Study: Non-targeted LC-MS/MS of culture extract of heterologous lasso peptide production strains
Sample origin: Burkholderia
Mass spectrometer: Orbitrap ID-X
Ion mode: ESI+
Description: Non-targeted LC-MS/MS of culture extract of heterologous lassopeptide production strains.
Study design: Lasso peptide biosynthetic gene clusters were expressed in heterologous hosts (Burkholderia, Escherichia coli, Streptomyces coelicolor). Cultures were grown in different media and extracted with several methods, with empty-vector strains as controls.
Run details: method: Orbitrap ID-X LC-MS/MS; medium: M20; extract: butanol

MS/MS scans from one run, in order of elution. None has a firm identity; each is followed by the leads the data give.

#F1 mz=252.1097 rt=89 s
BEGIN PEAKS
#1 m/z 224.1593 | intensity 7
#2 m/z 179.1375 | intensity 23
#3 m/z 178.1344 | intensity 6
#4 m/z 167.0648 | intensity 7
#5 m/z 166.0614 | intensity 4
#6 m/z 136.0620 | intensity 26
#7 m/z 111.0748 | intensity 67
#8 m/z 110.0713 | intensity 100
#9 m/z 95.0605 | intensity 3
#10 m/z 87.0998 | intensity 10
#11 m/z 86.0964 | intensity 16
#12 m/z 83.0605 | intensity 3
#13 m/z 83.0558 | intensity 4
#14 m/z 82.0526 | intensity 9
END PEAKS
Ion C10H14N5O3+, likely [M+H]+ of C10H13N5O3; structure open.
Peak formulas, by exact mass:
  m/z 110.0713 C5H8N3+
  m/z 136.0620 C5H6N5+
  m/z 166.0614 C7H8N3O2+

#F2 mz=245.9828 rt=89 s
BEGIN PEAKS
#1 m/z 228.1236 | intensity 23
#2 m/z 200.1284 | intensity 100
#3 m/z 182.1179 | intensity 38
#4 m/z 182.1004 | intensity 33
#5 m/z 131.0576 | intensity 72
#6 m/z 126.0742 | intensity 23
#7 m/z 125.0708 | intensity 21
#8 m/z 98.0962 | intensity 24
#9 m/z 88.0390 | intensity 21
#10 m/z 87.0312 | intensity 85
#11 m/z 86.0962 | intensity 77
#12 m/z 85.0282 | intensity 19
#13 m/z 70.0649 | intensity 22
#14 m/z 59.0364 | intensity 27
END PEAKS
Unknown.

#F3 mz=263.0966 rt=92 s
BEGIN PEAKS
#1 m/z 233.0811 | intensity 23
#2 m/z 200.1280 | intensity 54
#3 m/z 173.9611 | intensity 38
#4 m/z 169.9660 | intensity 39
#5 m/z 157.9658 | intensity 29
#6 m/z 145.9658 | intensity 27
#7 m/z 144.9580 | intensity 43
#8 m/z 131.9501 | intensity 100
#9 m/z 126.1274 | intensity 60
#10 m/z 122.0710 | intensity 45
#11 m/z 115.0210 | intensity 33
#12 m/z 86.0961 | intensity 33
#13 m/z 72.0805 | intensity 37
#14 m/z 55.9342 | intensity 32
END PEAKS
Tentative composition C12H15N4OS+. A better scan would help confirm this. Some main peaks are unassigned, so the spectrum may be mixed.

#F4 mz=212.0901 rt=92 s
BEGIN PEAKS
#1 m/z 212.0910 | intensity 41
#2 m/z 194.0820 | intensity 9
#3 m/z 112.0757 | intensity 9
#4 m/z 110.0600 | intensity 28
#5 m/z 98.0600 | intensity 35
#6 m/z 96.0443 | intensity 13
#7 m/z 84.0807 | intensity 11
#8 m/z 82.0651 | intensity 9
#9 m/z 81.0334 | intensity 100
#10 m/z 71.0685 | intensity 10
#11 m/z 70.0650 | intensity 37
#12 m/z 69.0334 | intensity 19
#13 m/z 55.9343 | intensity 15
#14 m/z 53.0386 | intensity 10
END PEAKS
Ion C10H14NO4+, likely [M+H]+ of C10H13NO4; structure open.
Peak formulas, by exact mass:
  m/z 53.0386 C4H5+
  m/z 69.0334 C4H5O+
  m/z 70.0650 C4H8N+
  m/z 81.0334 C5H5O+
  m/z 82.0651 C5H8N+
  m/z 84.0807 C5H10N+
  m/z 96.0443 C5H6NO+
  m/z 98.0600 C5H8NO+
  m/z 110.0600 C6H8NO+
  m/z 112.0757 C6H10NO+
  m/z 194.0820 C10H12NO3+
  m/z 212.0910 C10H14NO4+ (precursor)

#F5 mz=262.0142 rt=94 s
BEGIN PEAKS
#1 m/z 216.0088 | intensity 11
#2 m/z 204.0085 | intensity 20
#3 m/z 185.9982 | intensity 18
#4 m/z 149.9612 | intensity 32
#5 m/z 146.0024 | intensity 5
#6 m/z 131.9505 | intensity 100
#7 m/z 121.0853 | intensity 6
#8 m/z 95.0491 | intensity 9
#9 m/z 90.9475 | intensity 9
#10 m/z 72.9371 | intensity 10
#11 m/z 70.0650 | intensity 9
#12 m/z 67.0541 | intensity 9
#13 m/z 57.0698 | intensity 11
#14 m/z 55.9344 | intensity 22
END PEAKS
Likely iron adduct ion: FeC8H14O6+.

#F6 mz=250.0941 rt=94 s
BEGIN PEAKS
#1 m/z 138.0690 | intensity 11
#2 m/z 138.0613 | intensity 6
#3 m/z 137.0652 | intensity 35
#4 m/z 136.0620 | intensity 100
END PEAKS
Ion formula C10H12N5O3+; adduct and structure open.
Candidates, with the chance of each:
  Adenosine, Nc1ncnc2c1ncn2C1OC(CO)C(O)C1O as [M+H-H2O]+, p=0.30
  Nc1ncnc2c1ncn2C1OC(CO)C=C1O as [M+H]+, p=0.06
  Nc1ncnc2c1ncn2C1C=C(O)C(CO)O1 as [M+H]+ (in silico), p=0.04
  not listed, p=0.60
Peak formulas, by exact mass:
  m/z 136.0620 C5H6N5+

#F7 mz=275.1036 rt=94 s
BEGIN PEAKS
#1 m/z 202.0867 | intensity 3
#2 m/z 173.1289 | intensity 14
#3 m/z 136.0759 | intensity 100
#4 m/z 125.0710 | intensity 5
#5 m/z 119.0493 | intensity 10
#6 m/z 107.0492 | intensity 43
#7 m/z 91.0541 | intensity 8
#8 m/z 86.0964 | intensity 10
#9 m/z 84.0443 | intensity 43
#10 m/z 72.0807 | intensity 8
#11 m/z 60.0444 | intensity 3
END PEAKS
Tentative composition C14H15N2O4+.
Peak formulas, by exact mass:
  m/z 72.0807 C4H10N+
  m/z 84.0443 C4H6NO+
  m/z 91.0541 C7H7+
  m/z 107.0492 C7H7O+
  m/z 119.0493 C8H7O+
  m/z 125.0710 C6H9N2O+
  m/z 136.0759 C8H10NO+

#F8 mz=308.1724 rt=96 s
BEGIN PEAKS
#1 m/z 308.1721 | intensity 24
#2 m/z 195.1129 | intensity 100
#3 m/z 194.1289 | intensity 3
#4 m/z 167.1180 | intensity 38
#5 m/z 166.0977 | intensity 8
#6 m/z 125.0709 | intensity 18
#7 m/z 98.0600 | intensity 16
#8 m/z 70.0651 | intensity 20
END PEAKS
Ion C14H22N5O3+, likely [M+H]+ of C14H21N5O3; structure open.
Peak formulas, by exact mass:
  m/z 70.0651 C4H8N+
  m/z 98.0600 C5H8NO+
  m/z 125.0709 C6H9N2O+
  m/z 166.0977 C8H12N3O+
  m/z 167.1180 C9H15N2O+
  m/z 195.1129 C10H15N2O2+
  m/z 308.1721 C14H22N5O3+ (precursor)
